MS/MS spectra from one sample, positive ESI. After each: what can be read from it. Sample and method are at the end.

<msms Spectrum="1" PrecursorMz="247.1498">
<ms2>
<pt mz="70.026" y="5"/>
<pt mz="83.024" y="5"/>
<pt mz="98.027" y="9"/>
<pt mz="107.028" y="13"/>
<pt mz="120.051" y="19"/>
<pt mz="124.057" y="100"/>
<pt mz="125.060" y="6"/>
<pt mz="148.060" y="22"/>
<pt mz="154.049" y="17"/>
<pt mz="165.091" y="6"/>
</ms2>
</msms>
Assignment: Unassigned. Eluted at 6.3 min.

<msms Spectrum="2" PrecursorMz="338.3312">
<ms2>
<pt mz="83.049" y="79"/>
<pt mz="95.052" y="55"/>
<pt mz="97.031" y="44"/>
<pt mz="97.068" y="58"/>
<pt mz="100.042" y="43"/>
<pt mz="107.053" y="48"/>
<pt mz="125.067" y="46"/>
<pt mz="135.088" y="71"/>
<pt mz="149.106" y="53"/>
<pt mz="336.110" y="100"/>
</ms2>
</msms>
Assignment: No confident match or formula. Eluted at 6.9 min.

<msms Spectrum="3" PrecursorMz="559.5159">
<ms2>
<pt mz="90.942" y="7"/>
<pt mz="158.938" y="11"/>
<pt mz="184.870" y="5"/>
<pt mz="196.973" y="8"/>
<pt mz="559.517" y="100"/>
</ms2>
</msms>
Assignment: Likely inorganic or metal-containing ion. (p = 0.65). Eluted at 9.1 min.

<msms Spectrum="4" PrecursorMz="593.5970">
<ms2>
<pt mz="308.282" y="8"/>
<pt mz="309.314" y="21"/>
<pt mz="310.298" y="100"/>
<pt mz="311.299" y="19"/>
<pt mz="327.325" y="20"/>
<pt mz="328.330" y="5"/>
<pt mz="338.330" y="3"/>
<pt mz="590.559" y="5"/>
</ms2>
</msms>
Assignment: Formula candidates: C38H77N2O2+, score 0.29. Eluted at 7.6 min.

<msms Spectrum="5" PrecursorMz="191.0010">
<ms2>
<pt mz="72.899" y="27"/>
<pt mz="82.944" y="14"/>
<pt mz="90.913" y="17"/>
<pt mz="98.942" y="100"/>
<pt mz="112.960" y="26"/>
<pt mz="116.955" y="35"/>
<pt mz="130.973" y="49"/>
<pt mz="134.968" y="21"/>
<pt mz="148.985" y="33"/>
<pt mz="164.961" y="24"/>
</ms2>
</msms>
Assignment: Likely inorganic or metal-containing ion. (p = 0.80). Eluted at 9.6 min.

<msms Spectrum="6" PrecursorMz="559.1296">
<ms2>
<pt mz="223.044" y="6"/>
<pt mz="224.046" y="4"/>
<pt mz="225.030" y="4"/>
<pt mz="227.022" y="3"/>
<pt mz="286.994" y="5" ann="C10H5ClN4NaO3+"/>
<pt mz="299.050" y="4"/>
<pt mz="301.046" y="5"/>
<pt mz="356.060" y="4"/>
<pt mz="357.058" y="10" ann="C22H13O3S+"/>
<pt mz="559.129" y="100" ann="C26H25ClN6NaO3S+ (precursor)"/>
</ms2>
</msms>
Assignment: Best ion formula, uncertain: C26H25ClN6NaO3S+. This scan alone may not settle the call. (p = 0.69). Eluted at 6.2 min.
Chance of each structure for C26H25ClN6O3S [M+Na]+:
  N#CCCN(C1CCCC1)S(=O)(=O)c1ccc(Nc2ncc3c(n2)-c2ccc(Cl)cc2NC(=O)C3)cc1, p=0.08
  [C-]#[N+]CCN(C1CCCC1)S(=O)(=O)c1ccc(Nc2ncc3c(n2)-c2ccc(Cl)cc2NC(=O)C3)cc1, p=0.03
  not listed, p=0.89

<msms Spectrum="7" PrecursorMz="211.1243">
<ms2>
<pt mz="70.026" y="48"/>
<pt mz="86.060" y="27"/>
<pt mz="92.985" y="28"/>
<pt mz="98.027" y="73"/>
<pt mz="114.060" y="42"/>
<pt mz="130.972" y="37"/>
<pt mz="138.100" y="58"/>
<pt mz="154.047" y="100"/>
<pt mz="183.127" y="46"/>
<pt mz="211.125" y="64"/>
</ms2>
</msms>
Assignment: No confident match or formula. Eluted at 9.8 min.

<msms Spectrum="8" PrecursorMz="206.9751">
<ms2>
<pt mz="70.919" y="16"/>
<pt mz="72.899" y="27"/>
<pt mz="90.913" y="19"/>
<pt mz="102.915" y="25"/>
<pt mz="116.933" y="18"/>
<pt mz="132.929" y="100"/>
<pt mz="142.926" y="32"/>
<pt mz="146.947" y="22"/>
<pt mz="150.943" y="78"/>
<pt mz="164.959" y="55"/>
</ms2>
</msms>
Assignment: Likely inorganic or metal-containing ion. (p = 0.80). Eluted at 9.7 min.

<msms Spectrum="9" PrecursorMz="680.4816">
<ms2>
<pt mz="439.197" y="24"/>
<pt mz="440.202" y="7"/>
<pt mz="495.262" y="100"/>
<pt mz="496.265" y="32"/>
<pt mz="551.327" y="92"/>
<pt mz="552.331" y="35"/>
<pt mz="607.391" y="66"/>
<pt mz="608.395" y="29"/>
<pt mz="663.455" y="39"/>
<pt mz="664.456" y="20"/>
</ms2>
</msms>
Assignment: Best ion formula, uncertain: C42H67NO4P+. Eluted at 8.4 min.

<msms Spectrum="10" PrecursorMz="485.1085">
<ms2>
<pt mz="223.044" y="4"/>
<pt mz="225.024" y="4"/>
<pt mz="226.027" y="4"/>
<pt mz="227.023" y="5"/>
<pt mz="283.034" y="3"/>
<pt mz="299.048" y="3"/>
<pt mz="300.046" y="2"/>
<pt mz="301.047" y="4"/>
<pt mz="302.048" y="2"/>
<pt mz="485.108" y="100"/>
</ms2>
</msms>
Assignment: Likely siloxane background ion. This scan alone may not settle the call. (p = 0.93). Eluted at 5.8 min.

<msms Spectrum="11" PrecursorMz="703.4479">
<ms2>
<pt mz="383.144" y="4"/>
<pt mz="439.199" y="20"/>
<pt mz="495.264" y="85" ann="C28H41NaO4P+"/>
<pt mz="496.265" y="5"/>
<pt mz="551.326" y="100" ann="C32H49NaO4P+"/>
<pt mz="552.332" y="8"/>
<pt mz="607.390" y="83"/>
<pt mz="663.456" y="46" ann="C42H64O4P+ (HNaO lost)"/>
<pt mz="664.458" y="4"/>
<pt mz="701.415" y="20"/>
</ms2>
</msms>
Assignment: Best ion formula, uncertain: C42H65NaO5P+. (p = 0.87). Eluted at 8.5 min.

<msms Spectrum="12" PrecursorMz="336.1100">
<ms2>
<pt mz="81.031" y="5" ann="C3H3N3+•"/>
<pt mz="83.049" y="9" ann="C5H7O+"/>
<pt mz="93.036" y="7"/>
<pt mz="97.066" y="6"/>
<pt mz="100.040" y="6" ann="C4H6NO2+"/>
<pt mz="107.052" y="6"/>
<pt mz="256.246" y="6"/>
<pt mz="296.316" y="7"/>
<pt mz="308.078" y="15" ann="C15H10N5O3+ (C2H4 lost)"/>
<pt mz="336.110" y="100" ann="C17H14N5O3+ (precursor)"/>
</ms2>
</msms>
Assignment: Ion C17H14N5O3+, likely [M+H]+ of C17H13N5O3; structure open. This scan alone may not settle the call. (p = 0.77). Eluted at 7.4 min.

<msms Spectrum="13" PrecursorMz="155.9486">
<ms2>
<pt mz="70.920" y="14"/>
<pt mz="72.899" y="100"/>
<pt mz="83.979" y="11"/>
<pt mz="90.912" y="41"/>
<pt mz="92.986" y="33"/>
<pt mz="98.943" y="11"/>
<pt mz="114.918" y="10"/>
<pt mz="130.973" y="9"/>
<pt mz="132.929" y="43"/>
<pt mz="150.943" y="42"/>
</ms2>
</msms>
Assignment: Likely inorganic or metal-containing ion. (p = 0.80). Eluted at 9.5 min.

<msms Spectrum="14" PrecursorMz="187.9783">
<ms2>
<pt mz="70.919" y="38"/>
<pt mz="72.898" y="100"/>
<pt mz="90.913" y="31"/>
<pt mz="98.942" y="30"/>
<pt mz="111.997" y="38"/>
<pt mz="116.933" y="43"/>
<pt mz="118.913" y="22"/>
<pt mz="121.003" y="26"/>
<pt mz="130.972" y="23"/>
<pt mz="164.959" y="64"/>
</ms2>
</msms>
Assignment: Likely inorganic or metal-containing ion. (p = 0.80). Eluted at 9.7 min.

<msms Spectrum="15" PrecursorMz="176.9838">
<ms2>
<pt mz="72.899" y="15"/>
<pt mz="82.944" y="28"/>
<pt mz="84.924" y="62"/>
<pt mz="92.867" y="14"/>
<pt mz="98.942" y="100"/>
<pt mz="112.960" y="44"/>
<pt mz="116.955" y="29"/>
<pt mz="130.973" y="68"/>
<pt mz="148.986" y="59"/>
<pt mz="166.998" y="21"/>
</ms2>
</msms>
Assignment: Likely inorganic or metal-containing ion. (p = 0.80). Eluted at 9.5 min.

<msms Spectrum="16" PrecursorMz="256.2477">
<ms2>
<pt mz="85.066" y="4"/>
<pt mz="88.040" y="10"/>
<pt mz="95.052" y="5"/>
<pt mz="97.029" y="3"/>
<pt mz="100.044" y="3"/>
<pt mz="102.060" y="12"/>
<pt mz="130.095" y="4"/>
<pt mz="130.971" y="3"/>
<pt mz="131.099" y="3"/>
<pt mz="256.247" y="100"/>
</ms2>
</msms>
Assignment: Not annotated. Eluted at 5.9 min.

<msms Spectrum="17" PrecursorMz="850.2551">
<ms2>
<pt mz="223.046" y="25" ann="C7H11O8+"/>
<pt mz="284.996" y="21" ann="C6H7NO12+•"/>
<pt mz="299.050" y="38"/>
<pt mz="355.060" y="100"/>
<pt mz="356.061" y="32"/>
<pt mz="357.058" y="18"/>
<pt mz="359.019" y="41"/>
<pt mz="371.092" y="33" ann="C23H15O5+"/>
<pt mz="429.084" y="23" ann="C24H15NO7+•"/>
<pt mz="430.083" y="12" ann="C13H20NO15+"/>
</ms2>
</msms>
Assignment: Best ion formula, uncertain: C42H44NO18+. This ion alone may not settle the call. (p = 0.80). Eluted at 7.6 min.

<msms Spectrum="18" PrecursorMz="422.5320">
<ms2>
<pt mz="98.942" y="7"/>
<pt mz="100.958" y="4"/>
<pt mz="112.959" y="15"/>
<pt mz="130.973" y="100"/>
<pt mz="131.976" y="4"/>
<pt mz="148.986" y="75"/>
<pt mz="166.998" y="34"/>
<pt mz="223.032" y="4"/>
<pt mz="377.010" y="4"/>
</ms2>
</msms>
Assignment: Likely inorganic or metal-containing ion. (p = 0.80). Eluted at 9.6 min.

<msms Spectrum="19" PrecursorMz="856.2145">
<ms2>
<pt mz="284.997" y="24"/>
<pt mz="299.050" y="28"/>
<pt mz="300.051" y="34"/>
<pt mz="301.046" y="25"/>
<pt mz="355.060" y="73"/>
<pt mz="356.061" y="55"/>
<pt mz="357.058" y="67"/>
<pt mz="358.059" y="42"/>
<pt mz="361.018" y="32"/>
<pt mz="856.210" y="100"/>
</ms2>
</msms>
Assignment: Best ion formula, uncertain: C42H40NaO18+. The selected precursor is its M+1 isotope peak. (p = 0.78). Eluted at 7.6 min.

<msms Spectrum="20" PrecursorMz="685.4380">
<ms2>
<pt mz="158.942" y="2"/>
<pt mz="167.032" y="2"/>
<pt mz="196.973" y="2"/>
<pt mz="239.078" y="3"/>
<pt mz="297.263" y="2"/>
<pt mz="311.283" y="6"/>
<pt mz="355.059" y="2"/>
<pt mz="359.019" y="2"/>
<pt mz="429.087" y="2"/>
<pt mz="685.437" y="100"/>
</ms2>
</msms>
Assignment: Best ion formula, uncertain: C42H63NaO4P+. This ion alone may not settle the call. Eluted at 8.9 min.

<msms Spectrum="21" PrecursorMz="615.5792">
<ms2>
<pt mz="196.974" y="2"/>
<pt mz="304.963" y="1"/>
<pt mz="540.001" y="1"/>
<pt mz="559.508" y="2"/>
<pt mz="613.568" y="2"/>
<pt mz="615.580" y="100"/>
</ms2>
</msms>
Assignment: Likely inorganic or metal-containing ion. (p = 0.65). Eluted at 8.8 min.

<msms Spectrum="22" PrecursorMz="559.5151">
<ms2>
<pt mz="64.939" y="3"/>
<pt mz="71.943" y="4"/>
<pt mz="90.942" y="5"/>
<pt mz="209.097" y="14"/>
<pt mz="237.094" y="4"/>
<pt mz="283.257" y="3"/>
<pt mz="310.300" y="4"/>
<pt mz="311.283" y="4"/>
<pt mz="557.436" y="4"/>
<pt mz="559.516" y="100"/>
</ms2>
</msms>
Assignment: Likely inorganic or metal-containing ion. This scan alone may not settle the call. (p = 0.77). Eluted at 8.2 min.

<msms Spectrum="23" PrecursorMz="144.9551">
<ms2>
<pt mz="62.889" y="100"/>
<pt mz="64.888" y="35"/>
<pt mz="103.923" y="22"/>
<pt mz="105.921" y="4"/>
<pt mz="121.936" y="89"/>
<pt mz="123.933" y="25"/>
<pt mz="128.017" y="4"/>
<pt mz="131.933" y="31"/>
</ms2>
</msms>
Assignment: Likely inorganic or metal-containing ion. (p = 0.80). Eluted at 9.2 min.

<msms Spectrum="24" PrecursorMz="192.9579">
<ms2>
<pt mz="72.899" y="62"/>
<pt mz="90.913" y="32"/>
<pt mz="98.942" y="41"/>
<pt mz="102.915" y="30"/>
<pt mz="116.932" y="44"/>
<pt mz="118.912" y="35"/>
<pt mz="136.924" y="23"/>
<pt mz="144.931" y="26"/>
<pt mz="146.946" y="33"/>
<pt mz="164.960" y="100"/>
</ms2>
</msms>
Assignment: Likely inorganic or metal-containing ion. (p = 0.80). Eluted at 9.5 min.

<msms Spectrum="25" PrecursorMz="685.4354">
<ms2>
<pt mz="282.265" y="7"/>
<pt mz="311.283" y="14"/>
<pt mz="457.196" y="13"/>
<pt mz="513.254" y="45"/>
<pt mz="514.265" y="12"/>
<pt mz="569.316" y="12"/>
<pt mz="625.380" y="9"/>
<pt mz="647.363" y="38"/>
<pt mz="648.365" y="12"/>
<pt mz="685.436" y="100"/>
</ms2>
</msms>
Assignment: Best ion formula, uncertain: C42H63NaO4P+. This ion alone may not settle the call. Eluted at 7.8 min.

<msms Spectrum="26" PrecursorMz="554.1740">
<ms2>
<pt mz="223.045" y="79"/>
<pt mz="224.046" y="21"/>
<pt mz="225.025" y="60" ann="C10H10ClN2S+"/>
<pt mz="281.036" y="19"/>
<pt mz="284.996" y="56"/>
<pt mz="299.049" y="84"/>
<pt mz="300.050" y="26"/>
<pt mz="355.060" y="100"/>
<pt mz="356.060" y="34"/>
<pt mz="357.058" y="20"/>
</ms2>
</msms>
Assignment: Best ion formula, uncertain: C26H29ClN7O3S+. This ion alone may not settle the call. (p = 0.61). Eluted at 6.2 min.

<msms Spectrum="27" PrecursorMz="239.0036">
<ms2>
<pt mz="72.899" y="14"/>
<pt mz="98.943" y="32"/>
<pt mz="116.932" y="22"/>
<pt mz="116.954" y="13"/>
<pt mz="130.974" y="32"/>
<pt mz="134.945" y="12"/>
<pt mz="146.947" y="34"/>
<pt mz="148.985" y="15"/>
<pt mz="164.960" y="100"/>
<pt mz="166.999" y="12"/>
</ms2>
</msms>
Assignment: Likely inorganic or metal-containing ion. (p = 0.80). Eluted at 9.8 min.

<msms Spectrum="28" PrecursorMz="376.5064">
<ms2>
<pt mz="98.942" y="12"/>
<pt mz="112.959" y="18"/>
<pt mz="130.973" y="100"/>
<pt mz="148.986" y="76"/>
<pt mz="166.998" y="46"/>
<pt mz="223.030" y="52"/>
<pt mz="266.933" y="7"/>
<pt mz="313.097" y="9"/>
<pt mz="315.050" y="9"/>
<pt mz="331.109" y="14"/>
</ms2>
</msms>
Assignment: Likely inorganic or metal-containing ion. This scan alone may not settle the call. (p = 0.78). Eluted at 9.5 min.

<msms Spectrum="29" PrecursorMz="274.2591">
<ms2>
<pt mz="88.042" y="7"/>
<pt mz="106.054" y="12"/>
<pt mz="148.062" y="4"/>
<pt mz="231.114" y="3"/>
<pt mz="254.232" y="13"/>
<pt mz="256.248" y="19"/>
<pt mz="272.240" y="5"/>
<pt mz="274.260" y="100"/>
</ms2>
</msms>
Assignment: Losses from the precursor: H2O to 256.248. Eluted at 9.3 min.

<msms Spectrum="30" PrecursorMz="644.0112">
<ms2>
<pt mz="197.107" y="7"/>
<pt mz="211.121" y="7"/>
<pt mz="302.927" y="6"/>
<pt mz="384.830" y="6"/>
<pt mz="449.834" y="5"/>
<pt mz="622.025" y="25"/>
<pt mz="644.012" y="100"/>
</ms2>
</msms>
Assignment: Likely inorganic or metal-containing ion. This scan alone may not settle the call. (p = 0.78). Eluted at 9.6 min.

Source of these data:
Mass spectrometer: impact HD
Preparation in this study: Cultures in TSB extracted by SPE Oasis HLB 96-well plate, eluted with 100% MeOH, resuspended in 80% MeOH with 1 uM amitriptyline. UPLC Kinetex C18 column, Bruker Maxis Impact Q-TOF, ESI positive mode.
Run type: pooled QC
Title: Human Skin Microbiome Isolates
Accession: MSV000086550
